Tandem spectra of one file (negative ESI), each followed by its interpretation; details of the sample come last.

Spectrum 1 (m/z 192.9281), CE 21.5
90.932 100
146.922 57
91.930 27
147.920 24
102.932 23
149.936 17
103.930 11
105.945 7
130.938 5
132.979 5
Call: Likely inorganic or metal-containing ion. tR 728 s.

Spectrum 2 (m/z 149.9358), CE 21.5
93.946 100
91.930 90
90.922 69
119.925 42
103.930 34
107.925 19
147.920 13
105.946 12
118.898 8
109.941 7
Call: Likely inorganic or metal-containing ion. tR 728 s.

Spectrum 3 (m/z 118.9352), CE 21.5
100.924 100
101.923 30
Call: Likely inorganic or metal-containing ion. A better scan would help confirm this. The spectrum may be mixed. tR 728 s.

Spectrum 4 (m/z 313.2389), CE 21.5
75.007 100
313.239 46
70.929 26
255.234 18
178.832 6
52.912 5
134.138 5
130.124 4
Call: Best ion formula, uncertain: C18H33O4-. tR 729 s.

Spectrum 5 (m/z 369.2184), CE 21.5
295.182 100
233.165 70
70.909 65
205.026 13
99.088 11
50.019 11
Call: Best ion formula, uncertain: C22H29N2O3-. A better scan would help confirm this. tR 729 s.
Peaks: m/z 295.182 C19H23N2O- (C3H6O2 lost); m/z 233.165 C14H21N2O-

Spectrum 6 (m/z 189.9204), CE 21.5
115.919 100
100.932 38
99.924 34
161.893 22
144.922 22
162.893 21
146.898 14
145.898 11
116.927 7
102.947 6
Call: Likely inorganic or metal-containing ion. tR 729 s.

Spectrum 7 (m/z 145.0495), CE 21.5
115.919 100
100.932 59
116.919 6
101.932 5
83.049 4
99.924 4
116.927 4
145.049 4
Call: Likely inorganic or metal-containing ion. The spectrum may be mixed. tR 730 s.

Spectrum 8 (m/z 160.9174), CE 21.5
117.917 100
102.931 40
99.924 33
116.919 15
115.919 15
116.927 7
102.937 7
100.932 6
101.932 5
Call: Likely inorganic or metal-containing ion. The spectrum may be mixed. tR 730 s.

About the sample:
Organism: Solanum lycopersicum
Mass spectrometer: Thermo Q Exactive Plus Orbitrap
Run details: strain: Moneymaker; method: C30 reversed phase, negative mode; extract: isopropanol/chloroform/methanol lipid extraction; treatment: hypoxia (48 h waterlogging); material: roots; chromatography: Reversed phase; Thermo Accucore C30 (150 x 2.1mm,2.6um)
Dataset: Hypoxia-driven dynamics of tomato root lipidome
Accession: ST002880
